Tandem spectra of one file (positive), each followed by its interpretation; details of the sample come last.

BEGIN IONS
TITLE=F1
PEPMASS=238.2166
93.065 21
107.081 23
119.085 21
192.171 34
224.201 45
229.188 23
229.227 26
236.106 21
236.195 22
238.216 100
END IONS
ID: Tentative composition C15H28NO+. Much of the strong signal is not assigned to this ion. It comes off at 4.3 min.

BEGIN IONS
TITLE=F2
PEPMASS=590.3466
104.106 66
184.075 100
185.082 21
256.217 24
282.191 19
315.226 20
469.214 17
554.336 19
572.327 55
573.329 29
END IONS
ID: Tentative composition C29H53NO9P+. This scan alone may not settle the call. It comes off at 5.3 min.
Fragment ions: 104.106 C5H14NO+; 185.082 C9H13O4+; 282.191 C12H28NO6+; 572.327 C29H51NO8P+ loss of H2O

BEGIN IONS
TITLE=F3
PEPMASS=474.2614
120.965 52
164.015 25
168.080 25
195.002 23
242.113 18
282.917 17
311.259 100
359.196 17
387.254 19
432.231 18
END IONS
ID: Tentatively the lipid LPE 16:1 (C21H42NO7P, [M+Na]+). Another ion of the same compound would help confirm this. It comes off at 5.8 min.
Fragment ions: 168.080 C12H10N+; 195.002 C3H9NaO6P+; 311.259 C19H35O3+

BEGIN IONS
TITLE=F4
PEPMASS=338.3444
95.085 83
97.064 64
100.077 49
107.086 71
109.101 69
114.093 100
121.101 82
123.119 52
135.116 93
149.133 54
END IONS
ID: Probably FA 22:1 amide, C22H43NO, as [M+H]+. It comes off at 9.1 min.
Fragment ions: 95.085 C7H11+; 97.064 C6H9O+; 107.086 C8H11+; 109.101 C8H13+; 114.093 C6H12NO+; 121.101 C9H13+; 135.116 C10H15+; 149.133 C11H17+

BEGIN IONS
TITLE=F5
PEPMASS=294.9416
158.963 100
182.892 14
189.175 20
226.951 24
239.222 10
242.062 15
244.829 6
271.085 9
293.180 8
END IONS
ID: Probably not a sample metabolite as such: salt cluster ion, C4O4F6Na3+. This scan alone may not settle the call. It comes off at 9.0 min.

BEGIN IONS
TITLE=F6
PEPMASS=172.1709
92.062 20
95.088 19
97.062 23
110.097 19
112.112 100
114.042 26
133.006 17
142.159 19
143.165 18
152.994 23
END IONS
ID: Tentative composition C10H22NO+. Much of the strong signal is not assigned to this ion. It comes off at 4.8 min.

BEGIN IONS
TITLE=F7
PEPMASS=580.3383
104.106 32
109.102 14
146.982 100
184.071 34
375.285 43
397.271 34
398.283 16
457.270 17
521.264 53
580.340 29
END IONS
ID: Tentatively the lipid LPC 21:4 (C29H52NO7P, [M+Na]+). It comes off at 6.3 min.
Fragment ions: 104.106 C5H14NO+; 109.102 C8H13+; 521.264 C26H43NaO7P+ loss of C3H9N; 580.340 precursor

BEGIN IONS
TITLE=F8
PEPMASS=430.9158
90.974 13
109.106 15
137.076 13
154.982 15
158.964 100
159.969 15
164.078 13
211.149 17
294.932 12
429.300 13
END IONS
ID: Likely inorganic or metal-containing ion. This scan alone may not settle the call. It comes off at 8.8 min.

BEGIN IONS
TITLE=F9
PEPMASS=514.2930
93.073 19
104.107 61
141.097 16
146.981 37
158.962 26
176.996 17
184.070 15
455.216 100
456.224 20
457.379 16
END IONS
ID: Tentatively the lipid LPC 16:2 (C24H46NO7P, [M+Na]+). This scan alone may not settle the call. It comes off at 5.6 min.
Fragment ions: 104.107 C5H14NO+; 146.981 C2H5NaO4P+; 455.216 C21H37NaO7P+ loss of C3H9N

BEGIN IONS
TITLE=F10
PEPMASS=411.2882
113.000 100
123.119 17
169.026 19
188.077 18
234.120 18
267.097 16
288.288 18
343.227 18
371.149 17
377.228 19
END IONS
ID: Tentative composition C20H44O6P+. Much of the strong signal is not assigned to this ion. It comes off at 7.4 min.

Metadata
Organism listed for the study: Scleractinia
MS platform: maXis
Preparation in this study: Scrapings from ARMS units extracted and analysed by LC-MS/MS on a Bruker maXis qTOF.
Material: ARMS unit scrapings
Method: maXis qTOF LC-MS
Setting: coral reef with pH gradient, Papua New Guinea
Title: Papua New Guinea pH gradient ARMS
